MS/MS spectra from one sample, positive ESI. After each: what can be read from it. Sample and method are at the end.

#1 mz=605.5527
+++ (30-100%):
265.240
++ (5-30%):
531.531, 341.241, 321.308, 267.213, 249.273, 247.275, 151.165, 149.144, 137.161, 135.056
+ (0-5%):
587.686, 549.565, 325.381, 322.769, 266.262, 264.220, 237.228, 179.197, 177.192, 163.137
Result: Tentative composition C39H73O4+. A better scan would help confirm this. Some main peaks are unassigned, so the spectrum may be mixed. Eluted at 22.6 min.

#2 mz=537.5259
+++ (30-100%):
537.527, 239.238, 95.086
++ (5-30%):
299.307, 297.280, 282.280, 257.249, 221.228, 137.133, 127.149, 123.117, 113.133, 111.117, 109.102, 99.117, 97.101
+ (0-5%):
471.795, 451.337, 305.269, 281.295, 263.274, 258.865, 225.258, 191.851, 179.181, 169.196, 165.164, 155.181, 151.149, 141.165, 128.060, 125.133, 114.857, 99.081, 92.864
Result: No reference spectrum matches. Ranked ion formulas (unconfirmed): C35H69O3+, score 0.78. Top candidate: [M+H]+ of C35H68O3. If C35H69O3+: main product ions: 297.280 C19H37O2+, 263.274 C19H35+, 257.249 C16H33O2+, 239.238 C16H31O+, 225.258 C16H33+, 179.181 C13H23+, 169.196 C12H25+, 165.164 C12H21+, 155.181 C11H23+, 151.149 C11H19+, 141.165 C10H21+, 137.133 C10H17+, 127.149 C9H19+, 125.133 C9H17+, 123.117 C9H15+, 113.133 C8H17+, 111.117 C8H15+, 109.102 C8H13+, 99.117 C7H15+, 99.081 C6H11O+, 97.101 C7H13+, 95.086 C7H11+. Eluted at 22.6 min.

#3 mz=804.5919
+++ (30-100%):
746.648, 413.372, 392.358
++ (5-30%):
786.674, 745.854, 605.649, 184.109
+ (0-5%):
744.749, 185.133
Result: Composition C47H83NO7P+; not identified further. A better scan would help confirm this. Some main peaks are unassigned, so the spectrum may be mixed. Eluted at 22.5 min.

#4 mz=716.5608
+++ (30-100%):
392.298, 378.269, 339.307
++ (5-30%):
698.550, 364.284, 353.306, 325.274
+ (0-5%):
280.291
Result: Tentative composition C40H79NO7P+. A better scan would help confirm this. (p = 0.78). Eluted at 22.6 min.
Peak assignments: 353.306 C22H41O3+; 698.550 C40H77NO6P+ loss of H2O

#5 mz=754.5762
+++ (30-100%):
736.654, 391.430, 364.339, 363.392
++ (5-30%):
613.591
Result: Tentative composition C43H81NO7P+. A better scan would help confirm this. Some main peaks are unassigned, so the spectrum may be mixed. Eluted at 22.6 min.

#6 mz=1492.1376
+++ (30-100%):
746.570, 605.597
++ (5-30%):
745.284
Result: Tentative composition C82H161N2O16P2+. Another ion of the same compound would help confirm this. Some main peaks are unassigned, so the spectrum may be mixed. Eluted at 22.5 min.

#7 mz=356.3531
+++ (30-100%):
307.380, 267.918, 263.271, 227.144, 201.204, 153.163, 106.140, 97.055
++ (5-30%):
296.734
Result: Tentative composition C22H46NO2+. Some main peaks are unassigned, so the spectrum may be mixed. Eluted at 22.6 min.

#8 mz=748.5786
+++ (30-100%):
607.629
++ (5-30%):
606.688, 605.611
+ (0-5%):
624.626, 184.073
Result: Tentative composition C41H81NO8P+. The selected precursor is its M+2 isotope peak. (p = 0.58). Eluted at 22.5 min.

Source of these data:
Organism: Homo sapiens
Instrument: LTQ Orbitrap Velos
Preparation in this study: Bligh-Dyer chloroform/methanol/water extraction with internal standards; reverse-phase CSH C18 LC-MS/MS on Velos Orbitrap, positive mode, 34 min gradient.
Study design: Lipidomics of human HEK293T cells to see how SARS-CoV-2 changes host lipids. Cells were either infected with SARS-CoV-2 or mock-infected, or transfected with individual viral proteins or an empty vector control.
Material: cells
Strain: HEK293T
Treatment: viral protein NSP5 C145A mutant plasmid
Time: 48 h
Study: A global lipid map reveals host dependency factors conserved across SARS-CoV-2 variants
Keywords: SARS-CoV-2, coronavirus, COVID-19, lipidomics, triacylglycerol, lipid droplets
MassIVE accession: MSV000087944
